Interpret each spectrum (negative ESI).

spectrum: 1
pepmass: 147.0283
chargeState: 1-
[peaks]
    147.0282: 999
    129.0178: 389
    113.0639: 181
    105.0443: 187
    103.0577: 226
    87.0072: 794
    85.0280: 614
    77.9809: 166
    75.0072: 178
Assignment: Precursor loses H2O to 129.0178, C2H4O2 to 87.0072. Retention 647 s. Collision energy 35.

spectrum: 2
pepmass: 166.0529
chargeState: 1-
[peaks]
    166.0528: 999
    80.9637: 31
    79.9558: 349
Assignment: Ion formula probably C7H9N3P-. Possibly formed in the source. Retention 654 s. Collision energy 35.

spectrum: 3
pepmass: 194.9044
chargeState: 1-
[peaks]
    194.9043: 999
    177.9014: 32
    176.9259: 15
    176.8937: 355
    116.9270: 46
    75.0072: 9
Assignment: Reads as inorganic or metal-containing ion. Retention 657 s. Collision energy 35.

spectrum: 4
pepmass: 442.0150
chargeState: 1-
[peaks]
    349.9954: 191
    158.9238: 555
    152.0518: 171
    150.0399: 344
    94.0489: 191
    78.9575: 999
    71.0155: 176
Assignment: Likely Guanosine diphosphate, Nc1nc(=O)c2ncn(C3OC(COP(=O)(O)OP(=O)(O)O)C(O)C3O)c2[nH]1 (C10H15N5O11P2, [M-H]-). Some main peaks are unassigned, so the spectrum may be mixed. Retention 660 s. Collision energy 35.

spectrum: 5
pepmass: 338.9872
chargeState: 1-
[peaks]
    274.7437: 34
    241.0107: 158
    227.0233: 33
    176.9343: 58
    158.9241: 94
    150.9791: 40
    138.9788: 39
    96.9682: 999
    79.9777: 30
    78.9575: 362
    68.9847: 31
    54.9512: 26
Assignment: Ion formula probably C6H13O12P2-. The call may need more than this one scan. Retention 664 s. Collision energy 35.

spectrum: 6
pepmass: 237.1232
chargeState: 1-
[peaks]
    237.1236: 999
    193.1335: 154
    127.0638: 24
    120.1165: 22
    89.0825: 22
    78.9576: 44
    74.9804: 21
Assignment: Ion formula probably C12H17N2O3-. This scan alone may not settle the call. Retention 675 s. Collision energy 35.
Annotated peaks: 237.1236 C12H17N2O3- (precursor); 193.1335 C11H17N2O- loss of CO2

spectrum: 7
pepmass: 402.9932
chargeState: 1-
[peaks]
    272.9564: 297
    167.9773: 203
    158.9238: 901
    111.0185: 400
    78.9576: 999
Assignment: The ion is C9H13N2O12P2-. Retention 681 s. Collision energy 35.

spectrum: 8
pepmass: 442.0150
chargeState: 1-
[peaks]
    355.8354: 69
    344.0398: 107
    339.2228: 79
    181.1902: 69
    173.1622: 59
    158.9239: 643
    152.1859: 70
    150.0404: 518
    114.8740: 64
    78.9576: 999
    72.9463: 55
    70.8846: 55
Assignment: Likely Guanosine diphosphate, Nc1nc(=O)c2ncn(C3OC(COP(=O)(O)OP(=O)(O)O)C(O)C3O)c2[nH]1 (C10H15N5O11P2, [M-H]-). Retention 684 s. Collision energy 35.

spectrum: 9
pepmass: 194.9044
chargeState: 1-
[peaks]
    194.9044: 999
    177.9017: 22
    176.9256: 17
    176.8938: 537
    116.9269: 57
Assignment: Reads as inorganic or metal-containing ion. Retention 685 s. Collision energy 35.

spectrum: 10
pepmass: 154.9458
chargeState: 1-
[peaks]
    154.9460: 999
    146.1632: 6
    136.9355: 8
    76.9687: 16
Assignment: Reads as inorganic or metal-containing ion. This scan alone may not settle the call. Retention 688 s. Collision energy 35.

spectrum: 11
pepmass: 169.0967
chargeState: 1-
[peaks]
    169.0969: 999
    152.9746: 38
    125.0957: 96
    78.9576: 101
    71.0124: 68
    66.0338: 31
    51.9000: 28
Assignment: Ion formula probably C8H13N2O2-. The call may need more than this one scan. Retention 688 s. Collision energy 35.

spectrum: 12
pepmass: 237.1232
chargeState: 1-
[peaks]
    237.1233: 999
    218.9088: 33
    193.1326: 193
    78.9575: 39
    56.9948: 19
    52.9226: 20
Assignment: Ion formula probably C12H17N2O3-. This scan alone may not settle the call. Retention 702 s. Collision energy 35.

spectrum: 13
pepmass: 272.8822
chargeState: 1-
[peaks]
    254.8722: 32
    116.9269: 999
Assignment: Reads as inorganic or metal-containing ion. This scan alone may not settle the call. Retention 706 s. Collision energy 40.

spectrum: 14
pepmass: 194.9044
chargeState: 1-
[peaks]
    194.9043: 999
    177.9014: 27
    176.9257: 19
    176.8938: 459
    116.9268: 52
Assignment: Reads as inorganic or metal-containing ion. Retention 709 s. Collision energy 35.

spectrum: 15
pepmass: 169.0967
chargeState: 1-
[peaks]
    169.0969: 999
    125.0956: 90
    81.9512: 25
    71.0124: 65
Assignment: Ion formula probably C8H13N2O2-. The call may need more than this one scan. Retention 712 s. Collision energy 35.

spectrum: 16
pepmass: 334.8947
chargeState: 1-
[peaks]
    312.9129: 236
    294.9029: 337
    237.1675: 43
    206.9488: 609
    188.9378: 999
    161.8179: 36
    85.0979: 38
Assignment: Reads as inorganic or metal-containing ion. Retention 712 s. Collision energy 40.

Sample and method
Sample origin: Mus musculus
Instrument: Thermo Q Exactive Orbitrap
Preparation in this study: Tissue homogenized in cold 80% methanol, dried, reconstituted in 50% acetonitrile; HILIC (ZIC-pHILIC) on Vanquish UHPLC with Q Exactive, polarity switching, 13C-glucose tracing.
Sample metadata: genotype: wild type; method: HILIC, polarity switching, 13C-glucose tracing; material: placenta; chromatography: HILIC; SeQuant ZIC-HILIC (150 x 2.1mm,5um)
Data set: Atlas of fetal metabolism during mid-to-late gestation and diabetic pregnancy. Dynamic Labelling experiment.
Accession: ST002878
